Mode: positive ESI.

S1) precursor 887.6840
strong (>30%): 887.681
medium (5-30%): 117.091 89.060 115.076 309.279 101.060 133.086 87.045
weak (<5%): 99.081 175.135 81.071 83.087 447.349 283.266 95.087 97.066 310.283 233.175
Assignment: By mass alone: 117.091 C6H13O2+, 115.076 C6H11O2+, 101.060 C5H9O2+, 97.066 C6H9O+, 89.060 C4H9O2+. Formula: undetermined. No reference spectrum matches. Elutes at 7.4 min.

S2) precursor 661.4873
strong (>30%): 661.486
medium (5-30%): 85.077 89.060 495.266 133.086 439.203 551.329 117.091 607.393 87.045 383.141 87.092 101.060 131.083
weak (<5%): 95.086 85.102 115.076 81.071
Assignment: Best ion formula, uncertain: C34H70NaO10+. Another ion of the same compound would help confirm this. Elutes at 6.0 min.

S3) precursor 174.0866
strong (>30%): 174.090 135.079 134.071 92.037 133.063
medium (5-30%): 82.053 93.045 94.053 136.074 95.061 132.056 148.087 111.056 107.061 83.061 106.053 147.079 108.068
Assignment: By mass alone: 111.056 C5H7N2O+, 107.061 C6H7N2+, 95.061 C5H7N2+, 83.061 C4H7N2+. Formula: undetermined. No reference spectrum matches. Elutes at 7.1 min.

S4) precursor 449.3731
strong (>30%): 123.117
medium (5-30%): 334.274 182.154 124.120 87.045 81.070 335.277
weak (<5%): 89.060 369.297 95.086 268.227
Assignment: Tentatively CCCCCCCCCCCCC1CC(=O)N(C2CC(C)(C)N(C(C)=O)C(C)(C)C2)C1=O or a related isomer (C27H48N2O3, [M+H]+). Confidence 0.51. Elutes at 6.0 min.
Annotated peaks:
  334.274: C21H36NO2+
  182.154: C11H20NO+
  123.117: C9H15+
  87.045: C4H7O2+
  81.070: C6H9+
Candidates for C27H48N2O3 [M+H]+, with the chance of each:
  CCCCCCCCCCCCC1CC(=O)N(C2CC(C)(C)N(C(C)=O)C(C)(C)C2)C1=O (0.51)
  CCCCCCCCCCCCC1CC(=O)N(C2CCC(C)(C)N(C(C)=O)C2(C)C)C1=O (0.06)
  CCCCCCCCCC(CC)c1cc(O)n(C2CC(C)(C)N(C(C)=O)C(C)(C)C2)c1O (0.03)
  something else (0.40)

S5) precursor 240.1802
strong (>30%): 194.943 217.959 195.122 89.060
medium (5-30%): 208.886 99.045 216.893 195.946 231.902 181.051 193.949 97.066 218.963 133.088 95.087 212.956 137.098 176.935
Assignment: Ion C10H26NO5+, likely [M+NH4]+ of C10H22O5; structure open. Much of the strong signal is not assigned to this ion. Elutes at 8.2 min.

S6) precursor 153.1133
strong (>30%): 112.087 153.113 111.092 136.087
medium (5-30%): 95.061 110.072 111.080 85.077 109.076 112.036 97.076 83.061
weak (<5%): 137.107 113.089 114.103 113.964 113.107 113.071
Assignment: The ion is C7H13N4+. This scan alone may not settle the call. Confidence 0.98. Elutes at 7.5 min.
Annotated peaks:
  153.113: precursor
  136.087: C7H10N3+
  114.103: C5H12N3+
  112.087: C5H10N3+
  111.092: C6H11N2+
  110.072: C5H8N3+
  109.076: C6H9N2+
  97.076: C5H9N2+
  95.061: C5H7N2+
  85.077: C4H9N2+
  83.061: C4H7N2+

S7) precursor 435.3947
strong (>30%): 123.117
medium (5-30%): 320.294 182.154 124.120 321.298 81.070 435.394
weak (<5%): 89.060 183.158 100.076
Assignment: Tentative formulas, best first: C27H51N2O2+, score 0.86. The first would be C27H50N2O2 as [M+H]+. Assuming C27H51N2O2+: peaks explained: 320.294 C21H38NO+, 182.154 C11H20NO+, 123.117 C9H15+, 81.070 C6H9+. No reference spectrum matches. Elutes at 5.9 min.

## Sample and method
Source given for the study: environmental samples
Acquired on: Q Exactive
Preparation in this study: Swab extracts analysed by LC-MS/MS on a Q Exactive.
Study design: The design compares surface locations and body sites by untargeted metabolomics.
Material: car surface swab
Area: top
Data set: MS Human habitat Group 3
Tags: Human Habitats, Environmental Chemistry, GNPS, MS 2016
